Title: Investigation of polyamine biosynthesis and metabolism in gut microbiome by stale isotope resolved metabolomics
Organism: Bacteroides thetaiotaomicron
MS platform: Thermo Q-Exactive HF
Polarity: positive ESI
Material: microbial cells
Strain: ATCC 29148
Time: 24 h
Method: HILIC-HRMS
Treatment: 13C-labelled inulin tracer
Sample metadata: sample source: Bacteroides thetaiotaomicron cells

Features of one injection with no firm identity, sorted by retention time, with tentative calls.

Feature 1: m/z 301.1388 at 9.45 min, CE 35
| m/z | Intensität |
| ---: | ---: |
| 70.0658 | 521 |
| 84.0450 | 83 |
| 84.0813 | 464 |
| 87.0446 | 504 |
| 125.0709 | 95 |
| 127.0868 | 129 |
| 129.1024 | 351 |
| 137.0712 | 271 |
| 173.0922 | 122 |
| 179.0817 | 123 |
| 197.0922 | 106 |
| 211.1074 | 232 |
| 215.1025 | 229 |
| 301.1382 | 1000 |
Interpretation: By mass alone: 173.0922 C7H13N2O3+, 137.0712 C7H9N2O+, 129.1024 C6H13N2O+, 127.0868 C6H11N2O+, 125.0709 C6H9N2O+, 87.0446 C4H7O2+, 84.0813 C5H10N+, 84.0450 C4H6NO+, 70.0658 C4H8N+. The spectrum may be mixed.

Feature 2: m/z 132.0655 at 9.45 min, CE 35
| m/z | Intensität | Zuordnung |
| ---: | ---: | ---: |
| 68.0501 | 49 | C4H6N+ (CH2O2 + H2O lost) |
| 74.0243 | 39 |  |
| 86.0605 | 337 | C4H8NO+ (CH2O2 lost) |
| 86.0969 | 42 |  |
| 87.0557 | 63 |  |
| 90.0554 | 1000 | C3H8NO2+ (C2H2O lost) |
| 114.0664 | 33 |  |
Interpretation: Likely N-acetylalanine, CC(=O)NC(C)C(=O)O (C5H9NO3, [M+H]+). Class: Carboxylic acids and derivatives. The spectrum may be mixed.
Structure candidates for C5H9NO3 [M+H]+, most likely first: N-acetylalanine, CC(=O)NC(C)C(=O)O 74%; something else 26%

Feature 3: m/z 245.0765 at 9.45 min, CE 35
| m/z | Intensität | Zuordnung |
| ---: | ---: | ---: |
| 70.0658 | 1000 | C4H8N+ |
| 84.0449 | 146 | C4H6NO+ |
| 84.0814 | 33 |  |
| 88.0398 | 45 | C3H6NO2+ |
| 134.0448 | 139 | C4H8NO4+ |
| 148.0604 | 31 |  |
| 181.0607 | 32 |  |
| 184.0902 | 54 |  |
Interpretation: Likely formula C9H12N2O6 ([M+H]+, ion C9H13N2O6+). The spectrum may be mixed.
Structure candidates, most likely first: PyroGlu-Asp, O=C(O)CC(NC(=O)C1CCC(=O)N1)C(=O)O as [M+H]+ 50%; NC(CCC(=O)O)C(=O)NC(CC(=O)O)C(=O)O as [M+H-H2O]+ 4%; something else 46%

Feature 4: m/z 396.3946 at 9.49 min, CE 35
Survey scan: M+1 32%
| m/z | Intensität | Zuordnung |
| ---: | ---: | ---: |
| 52.0353 | 58 |  |
| 59.0611 | 1000 | C2H7N2+ |
| 60.9263 | 63 |  |
| 65.0835 | 90 |  |
| 70.0658 | 393 | C4H8N+ |
| 84.0449 | 70 | C4H6NO+ |
| 84.0813 | 129 | C5H10N+ |
| 86.0607 | 84 | C4H8NO+ |
| 110.0715 | 120 | C5H8N3+ |
| 120.0810 | 124 | C8H10N+ |
| 129.1023 | 227 | C6H13N2O+ |
| 130.0861 | 64 |  |
| 147.1126 | 64 |  |
| 175.1188 | 89 |  |
Interpretation: Ion formula probably C24H50N3O+. Another ion of the same compound would help confirm this.

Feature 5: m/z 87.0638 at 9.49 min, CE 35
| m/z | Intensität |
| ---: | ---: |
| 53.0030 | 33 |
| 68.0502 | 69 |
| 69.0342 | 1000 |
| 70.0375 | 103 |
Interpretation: Unassigned. The spectrum may be mixed.

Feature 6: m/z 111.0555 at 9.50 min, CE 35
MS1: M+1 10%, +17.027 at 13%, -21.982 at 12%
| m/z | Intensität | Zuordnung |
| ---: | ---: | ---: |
| 70.0658 | 60 |  |
| 82.0531 | 256 |  |
| 83.0609 | 501 | C4H7N2+ (CO lost) |
| 84.0642 | 23 |  |
| 93.0453 | 43 | C5H5N2+ (H2O lost) |
| 95.0609 | 34 |  |
| 111.0556 | 1000 | precursor |
Interpretation: Likely Imidazole-4-acetaldehyde, O=CCc1c[nH]cn1 (C5H6N2O, [M+H]+).
Structure candidates for C5H6N2O [M+H]+, most likely first: Imidazole-4-acetaldehyde, O=CCc1c[nH]cn1 73%; something else 27%

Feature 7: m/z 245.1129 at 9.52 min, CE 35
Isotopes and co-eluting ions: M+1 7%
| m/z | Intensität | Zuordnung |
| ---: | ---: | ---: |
| 70.0658 | 1000 | C4H8N+ |
| 84.0450 | 137 | C4H6NO+ |
| 84.0814 | 38 |  |
| 88.0399 | 41 | C3H6NO2+ |
| 134.0449 | 165 | C4H8NO4+ |
| 147.1129 | 30 |  |
| 148.0604 | 32 |  |
| 181.0608 | 33 |  |
| 245.1131 | 281 | precursor |
Interpretation: Tentatively Prolylglutamic acid, O=C(O)CCC(NC(=O)C1CCCN1)C(=O)O or a related isomer (C10H16N2O5, [M+H]+).
Structure candidates for C10H16N2O5 [M+H]+, most likely first: Prolylglutamic acid, O=C(O)CCC(NC(=O)C1CCCN1)C(=O)O 53%; something else 47%

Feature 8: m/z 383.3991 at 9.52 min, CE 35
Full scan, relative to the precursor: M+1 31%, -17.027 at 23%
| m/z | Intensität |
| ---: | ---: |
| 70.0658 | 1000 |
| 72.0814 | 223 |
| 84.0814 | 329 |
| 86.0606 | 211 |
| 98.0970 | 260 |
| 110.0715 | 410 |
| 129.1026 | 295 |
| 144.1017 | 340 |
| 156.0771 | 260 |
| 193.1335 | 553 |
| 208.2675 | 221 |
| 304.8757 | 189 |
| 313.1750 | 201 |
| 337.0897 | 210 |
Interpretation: By mass alone: 156.0771 C6H10N3O2+, 129.1026 C6H13N2O+, 110.0715 C5H8N3+, 98.0970 C6H12N+, 86.0606 C4H8NO+, 84.0814 C5H10N+, 72.0814 C4H10N+, 70.0658 C4H8N+.

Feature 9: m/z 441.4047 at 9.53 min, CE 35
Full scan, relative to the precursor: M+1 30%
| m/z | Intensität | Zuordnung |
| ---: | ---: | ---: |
| 70.0658 | 142 | C4H8N+ |
| 86.0606 | 154 | C4H8NO+ |
| 87.0446 | 382 | C4H7O2+ |
| 104.0710 | 1000 | C4H10NO2+ |
| 127.0868 | 61 | C6H11N2O+ |
| 129.1022 | 35 |  |
| 155.0814 | 39 |  |
Interpretation: Ion formula probably C26H53N2O3+.

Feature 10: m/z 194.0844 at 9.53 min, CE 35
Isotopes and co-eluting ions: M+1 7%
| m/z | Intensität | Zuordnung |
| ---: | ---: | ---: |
| 58.0658 | 17 |  |
| 59.0499 | 28 | C3H7O+ |
| 70.0658 | 55 | C4H8N+ |
| 71.0736 | 39 |  |
| 72.0815 | 479 | C4H10N+ |
| 74.0065 | 27 | C2H4NS+ |
| 84.0814 | 24 | C5H10N+ |
| 105.0007 | 37 | C3H5O2S+ (C4H11NO lost) |
| 123.0112 | 274 | C3H7O3S+ (C4H9N lost) |
| 135.0442 | 122 |  |
| 147.0805 | 25 |  |
| 163.0390 | 32 |  |
| 177.0217 | 18 |  |
| 194.0846 | 1000 | precursor |
Interpretation: Ion formula probably C7H16NO3S+.

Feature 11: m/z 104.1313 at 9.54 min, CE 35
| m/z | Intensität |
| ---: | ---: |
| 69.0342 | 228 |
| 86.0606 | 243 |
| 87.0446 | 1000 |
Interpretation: No confident match or formula. The spectrum may be mixed.

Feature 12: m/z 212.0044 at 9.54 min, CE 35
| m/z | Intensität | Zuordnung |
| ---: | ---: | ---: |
| 53.0240 | 92 |  |
| 72.0814 | 375 | C4H10N+ |
| 73.0290 | 116 | C3H5O2+ |
| 74.0064 | 80 | C2H4NS+ |
| 90.0918 | 1000 |  |
| 120.0115 | 239 | C3H6NO2S+ (C2H4O2S lost) |
| 123.0112 | 886 | C3H7O3S+ (C2H3NOS lost) |
| 168.0689 | 498 |  |
| 194.9779 | 83 | C5H7O4S2+ (NH3 lost) |
Interpretation: Ion formula probably C5H10NO4S2+. The spectrum may be mixed.

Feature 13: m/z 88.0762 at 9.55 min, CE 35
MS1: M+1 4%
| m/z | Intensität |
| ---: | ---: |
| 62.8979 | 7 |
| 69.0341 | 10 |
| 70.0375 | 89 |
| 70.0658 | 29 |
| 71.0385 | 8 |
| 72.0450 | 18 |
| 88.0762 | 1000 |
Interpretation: Likely formula C4H9NO ([M+H]+, ion C4H10NO+).

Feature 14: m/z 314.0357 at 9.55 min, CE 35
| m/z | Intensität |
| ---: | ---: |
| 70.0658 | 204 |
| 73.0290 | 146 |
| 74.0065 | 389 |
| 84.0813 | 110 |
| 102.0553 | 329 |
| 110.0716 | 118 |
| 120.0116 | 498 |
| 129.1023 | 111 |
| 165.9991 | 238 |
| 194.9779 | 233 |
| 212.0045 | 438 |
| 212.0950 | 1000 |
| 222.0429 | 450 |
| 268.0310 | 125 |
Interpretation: Precursor loses CH2O2 to 268.0310. By mass alone: 110.0716 C5H8N3+, 102.0553 C4H8NO2+, 84.0813 C5H10N+, 73.0290 C3H5O2+, 70.0658 C4H8N+.

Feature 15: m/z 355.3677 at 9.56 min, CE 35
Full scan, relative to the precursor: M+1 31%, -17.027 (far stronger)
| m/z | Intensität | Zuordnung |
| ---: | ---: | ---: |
| 70.0658 | 1000 | C4H8N+ |
| 83.0860 | 389 | C6H11+ |
| 84.0812 | 325 | C5H10N+ |
| 95.0861 | 213 | C7H11+ |
| 97.1015 | 217 | C7H13+ |
| 110.0717 | 534 |  |
| 129.1024 | 307 | C6H13N2O+ |
| 149.1324 | 241 | C11H17+ |
| 202.9741 | 310 |  |
| 202.9850 | 221 |  |
| 285.0094 | 215 |  |
| 303.3049 | 213 |  |
| 304.8803 | 287 |  |
| 338.3409 | 703 |  |
Interpretation: Likely formula C22H43NO ([M+NH4]+, ion C22H47N2O+).

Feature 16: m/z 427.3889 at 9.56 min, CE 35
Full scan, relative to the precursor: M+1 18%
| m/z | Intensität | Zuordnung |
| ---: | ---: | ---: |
| 70.0658 | 745 | C4H8N+ |
| 86.0606 | 82 | C4H8NO+ |
| 90.0554 | 1000 | C3H8NO2+ |
| 102.0554 | 115 | C4H8NO2+ |
| 127.0869 | 170 | C6H11N2O+ |
| 129.1025 | 120 | C6H13N2O+ |
| 136.0619 | 340 |  |
| 141.0657 | 154 | C6H9N2O2+ |
| 155.0814 | 78 | C7H11N2O2+ |
| 159.0765 | 158 | C6H11N2O3+ |
| 187.0714 | 163 |  |
| 255.1449 | 78 |  |
| 278.1479 | 110 |  |
| 329.1927 | 115 |  |
Interpretation: A weak lead: FA 22:1 amide of alanine, C25H47NO3, [M+NH4]+.

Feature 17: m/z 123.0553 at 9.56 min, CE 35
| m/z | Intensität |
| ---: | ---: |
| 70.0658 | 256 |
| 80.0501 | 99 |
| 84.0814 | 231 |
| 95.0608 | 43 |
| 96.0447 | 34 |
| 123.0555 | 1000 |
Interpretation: Ion formula probably C6H7N2O+. A better scan would help confirm this.

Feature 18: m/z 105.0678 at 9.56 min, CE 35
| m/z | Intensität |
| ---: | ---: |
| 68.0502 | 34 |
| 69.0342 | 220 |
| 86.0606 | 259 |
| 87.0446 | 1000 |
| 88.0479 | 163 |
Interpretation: Unknown. The spectrum may be mixed.

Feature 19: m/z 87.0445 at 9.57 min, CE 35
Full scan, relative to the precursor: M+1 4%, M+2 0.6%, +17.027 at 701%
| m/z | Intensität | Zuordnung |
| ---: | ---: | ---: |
| 69.0342 | 865 | C4H5O+ (H2O lost) |
| 70.0375 | 98 |  |
| 87.0446 | 1000 | precursor |
Interpretation: Ion formula probably C4H7O2+.

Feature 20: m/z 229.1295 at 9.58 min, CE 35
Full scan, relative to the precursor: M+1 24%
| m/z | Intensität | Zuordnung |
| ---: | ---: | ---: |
| 70.0658 | 1000 | C4H8N+ |
| 84.0814 | 94 | C5H10N+ |
| 110.0717 | 70 | C5H8N3+ |
| 114.0664 | 507 | C4H8N3O+ |
| 115.0505 | 76 | C4H7N2O2+ |
| 116.0708 | 428 | C5H10NO2+ |
| 127.0325 | 525 |  |
| 166.0975 | 360 | C8H12N3O+ (CH5NO2 lost) |
| 167.0814 | 68 | C8H11N2O2+ (CH6N2O lost) |
| 184.1080 | 154 | C8H14N3O2+ (CH3NO lost) |
| 186.1060 | 246 |  |
| 212.1022 | 176 |  |
| 213.1232 | 64 |  |
| 229.1295 | 664 | precursor |
Interpretation: Tentatively CC1NC(=NCCCC(N)C(=O)O)N=C1O (C9H16N4O3, [M+H]+). Class: Carboxylic acids and derivatives.
Structure candidates for C9H16N4O3 [M+H]+, most likely first: CC1NC(=NCCCC(N)C(=O)O)N=C1O 66%; CC1N=C(NC(CCCN)C(=O)O)NC1=O 4%; CC1C(=O)NC(=N)N1CCCC(N)C(=O)O 4%; something else 26%

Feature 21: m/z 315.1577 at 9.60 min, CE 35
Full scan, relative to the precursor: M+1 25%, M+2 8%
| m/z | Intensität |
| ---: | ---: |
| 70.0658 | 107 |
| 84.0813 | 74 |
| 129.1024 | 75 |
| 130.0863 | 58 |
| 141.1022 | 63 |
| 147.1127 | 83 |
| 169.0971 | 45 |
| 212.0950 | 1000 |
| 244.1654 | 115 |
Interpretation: By mass alone: 147.1127 C6H15N2O2+, 141.1022 C7H13N2O+, 130.0863 C6H12NO2+, 129.1024 C6H13N2O+, 84.0813 C5H10N+, 70.0658 C4H8N+.

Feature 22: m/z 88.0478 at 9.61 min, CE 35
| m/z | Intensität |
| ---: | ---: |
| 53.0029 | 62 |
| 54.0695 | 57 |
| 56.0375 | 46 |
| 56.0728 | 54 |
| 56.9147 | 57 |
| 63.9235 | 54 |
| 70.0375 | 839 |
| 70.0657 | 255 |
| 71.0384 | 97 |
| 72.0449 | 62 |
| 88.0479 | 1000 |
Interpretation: Precursor loses H2O to 70.0375. The spectrum may be mixed.

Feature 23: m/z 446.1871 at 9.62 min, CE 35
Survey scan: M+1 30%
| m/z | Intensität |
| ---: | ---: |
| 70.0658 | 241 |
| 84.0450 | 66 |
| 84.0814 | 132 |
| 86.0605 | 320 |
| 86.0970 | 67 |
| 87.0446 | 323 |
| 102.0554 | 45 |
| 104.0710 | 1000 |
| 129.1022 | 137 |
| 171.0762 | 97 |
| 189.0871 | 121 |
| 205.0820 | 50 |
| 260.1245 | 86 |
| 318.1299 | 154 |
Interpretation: By mass alone: 171.0762 C7H11N2O3+, 129.1022 C6H13N2O+, 104.0710 C4H10NO2+, 87.0446 C4H7O2+, 86.0970 C5H12N+, 86.0605 C4H8NO+, 84.0814 C5H10N+, 84.0450 C4H6NO+, 70.0658 C4H8N+. Candidate ion formulas, none certain: C17H28N5O9+ (score 0.16, explains 97%).

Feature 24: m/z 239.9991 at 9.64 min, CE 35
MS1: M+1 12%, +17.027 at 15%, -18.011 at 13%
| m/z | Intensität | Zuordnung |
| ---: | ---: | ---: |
| 74.0066 | 548 | C2H4NS+ |
| 102.0012 | 198 | C3H4NOS+ |
| 105.9784 | 55 | C2H4NS2+ |
| 120.0116 | 113 | C3H6NO2S+ |
| 129.1024 | 86 |  |
| 147.9886 | 332 | C4H6NOS2+ (C2H4O4 lost) |
| 148.0063 | 1000 | C4H6NO3S+ (C2H4O2S lost) |
| 165.9989 | 136 | C4H8NO2S2+ (C2H2O3 lost) |
| 171.1131 | 68 |  |
| 175.9838 | 120 | C5H6NO2S2+ (CH2O2 + H2O lost) |
| 193.1337 | 494 |  |
| 193.9942 | 223 | C5H8NO3S2+ (CH2O2 lost) |
| 194.1370 | 90 |  |
| 212.1284 | 80 |  |
Interpretation: Ion formula probably C6H10NO5S2+.

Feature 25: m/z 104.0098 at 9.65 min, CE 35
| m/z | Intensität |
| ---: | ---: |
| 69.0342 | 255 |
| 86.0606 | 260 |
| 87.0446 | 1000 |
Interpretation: Unknown. The spectrum may be mixed.

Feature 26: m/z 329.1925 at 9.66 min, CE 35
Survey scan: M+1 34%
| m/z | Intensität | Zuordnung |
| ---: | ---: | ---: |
| 70.0658 | 385 | C4H8N+ |
| 110.0716 | 88 | C5H8N3+ |
| 112.0871 | 123 | C5H10N3+ |
| 116.0709 | 113 | C5H10NO2+ |
| 127.0867 | 80 | C6H11N2O+ |
| 129.0184 | 131 | C5H5O4+ |
| 129.1023 | 238 | C6H13N2O+ |
| 157.1086 | 82 | C6H13N4O+ |
| 169.1083 | 208 | C7H13N4O+ |
| 173.0921 | 170 | C7H13N2O3+ |
| 175.1190 | 106 | C6H15N4O2+ |
| 197.1033 | 109 | C8H13N4O2+ |
| 312.1664 | 138 | C13H22N5O4+ (NH3 lost) |
| 329.1931 | 1000 | precursor |
Interpretation: Tentatively Arg-Gly-Pro, NC(N)=NCCCC(N)C(=O)NCC(=O)N1CCCC1C(=O)O or a related isomer (C13H24N6O4, [M+H]+). Class: Polypeptides.
Structure candidates for C13H24N6O4 [M+H]+, most likely first: Arg-Gly-Pro, NC(N)=NCCCC(N)C(=O)NCC(=O)N1CCCC1C(=O)O 60%; something else 40%

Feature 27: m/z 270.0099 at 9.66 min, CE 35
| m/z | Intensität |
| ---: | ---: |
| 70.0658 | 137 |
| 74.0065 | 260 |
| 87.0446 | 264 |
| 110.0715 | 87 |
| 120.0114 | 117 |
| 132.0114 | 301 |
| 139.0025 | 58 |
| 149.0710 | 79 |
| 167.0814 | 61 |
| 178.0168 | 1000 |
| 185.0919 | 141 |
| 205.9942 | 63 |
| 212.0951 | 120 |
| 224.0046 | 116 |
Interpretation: Precursor loses CH2O2 to 224.0046. Candidate ion formulas, none certain: C7H12NO6S2+ (score 0.57, explains 69%); C10H9ClN3O2S+ (score 0.26, explains 61%). If right, neutral C7H11NO6S2, [M+H]+. Under C7H12NO6S2+: peaks explained: 224.0046 C6H10NO4S2+, 205.9942 C6H8NO3S2+, 178.0168 C5H8NO4S+, 132.0114 C4H6NO2S+, 120.0114 C3H6NO2S+, 87.0446 C4H7O2+, 74.0065 C2H4NS+, 70.0658 C4H8N+.

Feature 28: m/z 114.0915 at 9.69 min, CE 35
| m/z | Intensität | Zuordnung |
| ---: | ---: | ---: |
| 69.0705 | 39 | C5H9+ (CH3NO lost) |
| 70.0658 | 38 | C4H8N+ (C2H4O lost) |
| 73.0785 | 24 |  |
| 79.0548 | 74 | C6H7+ (H2O + NH3 lost) |
| 86.9761 | 24 |  |
| 93.9891 | 23 |  |
| 96.0811 | 75 | C6H10N+ (H2O lost) |
| 110.0716 | 42 |  |
| 114.0916 | 1000 | precursor |
Interpretation: Tentatively Caprolactam, OC1=NCCCCC1 (C6H11NO, [M+H]+).
Structure candidates for C6H11NO [M+H]+, most likely first: Caprolactam, OC1=NCCCCC1 52%; Cyclohexanone oxime, ON=C1CCCCC1 3%; something else 45%

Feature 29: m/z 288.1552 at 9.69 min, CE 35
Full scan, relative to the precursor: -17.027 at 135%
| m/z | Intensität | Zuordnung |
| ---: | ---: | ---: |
| 70.0658 | 1000 | C4H8N+ |
| 84.0813 | 416 | C5H10N+ |
| 112.0873 | 118 | C5H10N3+ |
| 115.0870 | 85 | C5H11N2O+ |
| 116.0709 | 198 | C5H10NO2+ |
| 129.1024 | 503 | C6H13N2O+ |
| 130.0862 | 281 | C6H12NO2+ |
| 147.1128 | 460 | C6H15N2O2+ |
| 209.1288 | 86 | C11H17N2O2+ (CH5NO3 lost) |
| 226.1557 | 146 | C11H20N3O2+ (CH2O3 lost) |
| 228.1060 | 125 |  |
| 244.1655 | 593 | C11H22N3O3+ (CO2 lost) |
| 270.1281 | 109 |  |
| 288.1534 | 130 | precursor |
Interpretation: [M+H]+ of C12H21N3O5; probably NCCCCC(NC(=O)C1CCCN1C(=O)O)C(=O)O or a near isomer. Class: Carboxylic acids and derivatives.
Structure candidates for C12H21N3O5 [M+H]+, most likely first: NCCCCC(NC(=O)C1CCCN1C(=O)O)C(=O)O 73%; something else 27%
